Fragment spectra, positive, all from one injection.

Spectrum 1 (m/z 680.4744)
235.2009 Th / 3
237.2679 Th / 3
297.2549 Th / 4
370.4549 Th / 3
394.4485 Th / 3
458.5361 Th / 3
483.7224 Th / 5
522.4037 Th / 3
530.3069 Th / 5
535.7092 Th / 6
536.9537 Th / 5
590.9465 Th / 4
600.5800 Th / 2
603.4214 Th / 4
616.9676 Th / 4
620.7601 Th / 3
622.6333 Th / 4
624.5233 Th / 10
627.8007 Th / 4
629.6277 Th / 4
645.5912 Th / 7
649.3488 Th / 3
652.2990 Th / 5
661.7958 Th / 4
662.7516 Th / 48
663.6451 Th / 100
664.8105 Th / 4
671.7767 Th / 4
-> Ion formula probably C42H67NO4P+. This ion alone may not settle the call. Much of the strong signal is not assigned to this ion. It comes off at 3529 s.

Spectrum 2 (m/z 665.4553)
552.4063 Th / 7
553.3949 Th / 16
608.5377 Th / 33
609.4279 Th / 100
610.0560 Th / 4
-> Ion formula probably C42H64O4P+. What was isolated is the M+2 isotope of that ion. It comes off at 3531 s.

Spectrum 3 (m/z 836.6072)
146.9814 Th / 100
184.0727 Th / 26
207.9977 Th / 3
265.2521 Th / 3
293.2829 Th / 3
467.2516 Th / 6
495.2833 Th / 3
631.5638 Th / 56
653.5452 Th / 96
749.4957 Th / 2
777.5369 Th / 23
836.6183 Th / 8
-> C46H88NNaO8P+; most likely C46H88NO8P as [M+Na]+. No structure assigned. Class: Glycerophospholipids. This scan alone may not settle the call. It comes off at 3555 s.
Fragment ions: 146.9814 = C2H5NaO4P+; 467.2516 = C23H41NaO6P+; 777.5369 = C43H79NaO8P+ loss of C3H9N; 836.6183 = C46H88NNaO8P+ (precursor)

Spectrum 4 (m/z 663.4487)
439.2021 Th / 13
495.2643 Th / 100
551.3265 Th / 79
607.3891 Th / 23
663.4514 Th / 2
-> Likely Tris(2,4-di-tert-butylphenyl)phosphate, CC(C)(C)c1ccc(OP(=O)(Oc2ccc(C(C)(C)C)cc2C(C)(C)C)Oc2ccc(C(C)(C)C)cc2C(C)(C)C)c(C(C)(C)C)c1 or a close isomer (C42H63O4P, [M+H]+). It comes off at 3527 s.
Possible structures for C42H63O4P [M+H]+ (probability): Tris(2,4-di-tert-butylphenyl)phosphate, CC(C)(C)c1ccc(OP(=O)(Oc2ccc(C(C)(C)C)cc2C(C)(C)C)Oc2ccc(C(C)(C)C)cc2C(C)(C)C)c(C(C)(C)C)c1 (0.40); tris(3,5-ditert-butylphenyl) phosphate, CC(C)(C)c1cc(OP(=O)(Oc2cc(C(C)(C)C)cc(C(C)(C)C)c2)Oc2cc(C(C)(C)C)cc(C(C)(C)C)c2)cc(C(C)(C)C)c1 (0.04); not listed (0.56)
Fragment ions: 439.2021 = C26H32O4P+; 495.2643 = C30H40O4P+; 551.3265 = C34H48O4P+; 607.3891 = C38H56O4P+ loss of C4H8; 663.4514 = C42H64O4P+ (precursor)

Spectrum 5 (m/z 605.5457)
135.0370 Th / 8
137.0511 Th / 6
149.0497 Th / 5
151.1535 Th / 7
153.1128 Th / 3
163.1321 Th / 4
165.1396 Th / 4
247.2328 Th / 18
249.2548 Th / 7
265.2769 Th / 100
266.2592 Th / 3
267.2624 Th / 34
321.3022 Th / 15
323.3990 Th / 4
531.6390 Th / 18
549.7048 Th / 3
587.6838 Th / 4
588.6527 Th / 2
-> The ion is C39H73O4+. This scan alone may not settle the call. It comes off at 3548 s.

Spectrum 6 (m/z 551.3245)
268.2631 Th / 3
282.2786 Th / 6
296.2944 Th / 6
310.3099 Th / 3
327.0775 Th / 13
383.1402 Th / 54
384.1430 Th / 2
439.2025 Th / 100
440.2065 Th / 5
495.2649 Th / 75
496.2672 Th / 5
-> [M+H]+ of C34H47O4P; best candidate, uncertain: bis(2,4-ditert-butylphenyl) phenyl phosphate, CC(C)(C)c1ccc(OP(=O)(Oc2ccccc2)Oc2ccc(C(C)(C)C)cc2C(C)(C)C)c(C(C)(C)C)c1. Class: Organic phosphoric acids and derivatives. It comes off at 3535 s.
Possible structures for C34H47O4P [M+H]+ (probability): bis(2,4-ditert-butylphenyl) phenyl phosphate, CC(C)(C)c1ccc(OP(=O)(Oc2ccccc2)Oc2ccc(C(C)(C)C)cc2C(C)(C)C)c(C(C)(C)C)c1 (0.55); not listed (0.45)
Fragment ions: 327.0775 = C18H16O4P+; 383.1402 = C22H24O4P+; 439.2025 = C26H32O4P+; 495.2649 = C30H40O4P+ loss of C4H8

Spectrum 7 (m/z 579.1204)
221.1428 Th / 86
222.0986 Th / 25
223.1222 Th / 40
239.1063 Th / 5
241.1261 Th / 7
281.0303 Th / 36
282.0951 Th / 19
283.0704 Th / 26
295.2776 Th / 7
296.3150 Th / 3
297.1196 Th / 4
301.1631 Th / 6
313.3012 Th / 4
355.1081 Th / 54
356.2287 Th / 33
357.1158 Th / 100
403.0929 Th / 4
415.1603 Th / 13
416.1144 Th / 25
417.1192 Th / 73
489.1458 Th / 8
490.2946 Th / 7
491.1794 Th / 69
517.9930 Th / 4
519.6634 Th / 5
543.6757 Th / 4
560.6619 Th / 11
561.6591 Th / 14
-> Reads as siloxane background ion. This scan alone may not settle the call. It comes off at 3528 s.

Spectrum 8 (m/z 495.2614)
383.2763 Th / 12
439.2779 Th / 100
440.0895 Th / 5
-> The ion is C30H40O4P+. This scan alone may not settle the call. It comes off at 3539 s.

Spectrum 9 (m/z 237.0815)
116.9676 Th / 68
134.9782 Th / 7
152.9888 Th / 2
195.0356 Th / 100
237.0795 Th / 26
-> Probably not a sample metabolite as such: calcium adduct ion, CaC8H21O3S+. It comes off at 3558 s.

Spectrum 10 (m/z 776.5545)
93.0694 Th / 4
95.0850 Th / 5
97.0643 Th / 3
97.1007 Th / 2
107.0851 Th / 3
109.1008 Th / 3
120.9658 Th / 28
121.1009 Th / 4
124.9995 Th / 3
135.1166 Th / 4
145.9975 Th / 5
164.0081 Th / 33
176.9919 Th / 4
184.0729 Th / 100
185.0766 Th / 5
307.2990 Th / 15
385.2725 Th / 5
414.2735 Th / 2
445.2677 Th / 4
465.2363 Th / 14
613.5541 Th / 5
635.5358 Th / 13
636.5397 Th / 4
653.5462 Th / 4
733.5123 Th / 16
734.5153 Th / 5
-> Ion formula probably C43H80NNaO7P+. It comes off at 3562 s.
Fragment ions: 95.0850 = C7H11+; 121.1009 = C9H13+; 145.9975 = C2H6NNaO3P+; 164.0081 = C2H8NNaO4P+; 307.2990 = C21H39O+; 385.2725 = C25H37O3+; 445.2677 = C21H43NaO6P+; 465.2363 = C23H39NaO6P+; 613.5541 = C41H73O3+; 733.5123 = C41H75NaO7P+ loss of C2H5N

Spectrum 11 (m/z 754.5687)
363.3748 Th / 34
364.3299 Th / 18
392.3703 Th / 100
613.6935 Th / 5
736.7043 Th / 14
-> The ion is C43H81NO7P+. This scan alone may not settle the call. Much of the strong signal is not assigned to this ion. It comes off at 3572 s.

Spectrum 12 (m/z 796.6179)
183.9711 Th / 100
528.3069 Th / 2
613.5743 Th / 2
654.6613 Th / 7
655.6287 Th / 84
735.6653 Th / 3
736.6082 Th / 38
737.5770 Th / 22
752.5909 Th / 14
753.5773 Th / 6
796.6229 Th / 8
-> Ion formula probably C46H87NO7P+. This scan alone may not settle the call. It comes off at 3542 s.

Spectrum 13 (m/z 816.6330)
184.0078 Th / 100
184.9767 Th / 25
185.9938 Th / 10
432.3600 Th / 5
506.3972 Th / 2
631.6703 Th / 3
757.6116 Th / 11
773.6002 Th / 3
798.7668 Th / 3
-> Ion formula probably C46H89NO8P+. What was isolated is the M+2 isotope of that ion. It comes off at 3544 s.

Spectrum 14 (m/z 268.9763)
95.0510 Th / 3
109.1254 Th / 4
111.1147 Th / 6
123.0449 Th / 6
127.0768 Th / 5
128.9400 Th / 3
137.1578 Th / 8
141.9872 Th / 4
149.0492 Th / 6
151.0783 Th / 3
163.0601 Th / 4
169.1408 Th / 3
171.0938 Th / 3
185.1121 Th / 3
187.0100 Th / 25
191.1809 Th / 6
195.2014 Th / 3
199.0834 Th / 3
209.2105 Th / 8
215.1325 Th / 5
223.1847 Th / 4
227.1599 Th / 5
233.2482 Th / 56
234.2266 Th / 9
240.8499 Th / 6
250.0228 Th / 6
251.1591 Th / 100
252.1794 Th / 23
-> Reads as inorganic or metal-containing ion. This scan alone may not settle the call. It comes off at 3526 s.

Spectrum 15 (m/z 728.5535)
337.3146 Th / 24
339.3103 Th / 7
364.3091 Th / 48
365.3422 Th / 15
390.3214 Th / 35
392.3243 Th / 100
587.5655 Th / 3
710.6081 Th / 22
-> Ion formula probably C41H79NO7P+. This scan alone may not settle the call. Much of the strong signal is not assigned to this ion. It comes off at 3540 s.

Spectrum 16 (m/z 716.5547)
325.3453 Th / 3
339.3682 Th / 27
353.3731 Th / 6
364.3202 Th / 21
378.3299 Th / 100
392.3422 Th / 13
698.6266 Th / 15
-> Ion formula probably C40H79NO7P+. This scan alone may not settle the call. It comes off at 3550 s.

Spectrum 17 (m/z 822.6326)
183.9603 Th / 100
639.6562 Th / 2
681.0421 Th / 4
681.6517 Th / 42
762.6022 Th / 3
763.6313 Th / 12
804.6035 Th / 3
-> Ion formula probably C48H89NO7P+. This scan alone may not settle the call. It comes off at 3546 s.

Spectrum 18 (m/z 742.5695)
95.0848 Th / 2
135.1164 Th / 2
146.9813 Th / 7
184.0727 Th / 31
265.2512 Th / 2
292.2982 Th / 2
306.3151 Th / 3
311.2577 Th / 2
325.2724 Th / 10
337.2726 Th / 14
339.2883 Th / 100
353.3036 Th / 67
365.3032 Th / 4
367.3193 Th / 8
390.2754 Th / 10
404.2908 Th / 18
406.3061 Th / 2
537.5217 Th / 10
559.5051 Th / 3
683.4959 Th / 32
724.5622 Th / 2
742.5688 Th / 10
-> Ion formula probably C42H81NO7P+. It comes off at 3570 s.
Fragment ions: 184.0727 = C5H15NO4P+; 325.2724 = C20H37O3+; 337.2726 = C21H37O3+; 339.2883 = C21H39O3+; 353.3036 = C22H41O3+; 365.3032 = C23H41O3+; 367.3193 = C23H43O3+; 390.2754 = C20H41NO4P+; 404.2908 = C21H43NO4P+; 537.5217 = C35H69O3+; 742.5688 = C42H81NO7P+ (precursor)

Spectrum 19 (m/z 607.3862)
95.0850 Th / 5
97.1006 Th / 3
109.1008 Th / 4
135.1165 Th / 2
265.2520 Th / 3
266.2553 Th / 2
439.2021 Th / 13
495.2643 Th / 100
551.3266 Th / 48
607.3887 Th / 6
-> C38H56O4P+; most likely C38H55O4P as [M+H]+. No structure assigned. It comes off at 3531 s.
Possible structures for C38H55O4P [M+H]+ (probability): CC(C)(C)c1ccc(OP(=O)(Oc2ccc(C(C)(C)C)cc2C(C)(C)C)Oc2ccc(C(C)(C)C)cc2C(C)(C)C)cc1 (in silico) (0.15); (2-tert-butylphenyl) bis(2,4-ditert-butylphenyl) phosphate, CC(C)(C)c1ccc(OP(=O)(Oc2ccccc2C(C)(C)C)Oc2ccc(C(C)(C)C)cc2C(C)(C)C)c(C(C)(C)C)c1 (0.06); not listed (0.79)
Fragment ions: 95.0850 = C7H11+; 439.2021 = C26H32O4P+; 495.2643 = C30H40O4P+; 551.3266 = C34H48O4P+ loss of C4H8; 607.3887 = C38H56O4P+ (precursor)

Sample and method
Source: Homo sapiens
Instrument: LTQ Orbitrap Velos
Preparation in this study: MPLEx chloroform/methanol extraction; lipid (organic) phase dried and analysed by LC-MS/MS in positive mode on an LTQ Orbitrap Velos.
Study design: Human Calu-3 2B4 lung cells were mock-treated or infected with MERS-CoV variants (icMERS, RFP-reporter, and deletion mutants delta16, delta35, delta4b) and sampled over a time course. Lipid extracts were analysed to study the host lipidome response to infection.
Sample: method: lipidomics, positive mode; treatment: MERS-CoV delta4b mutant infection; material: Calu-3 2B4 cells; time: 7 hours
Title: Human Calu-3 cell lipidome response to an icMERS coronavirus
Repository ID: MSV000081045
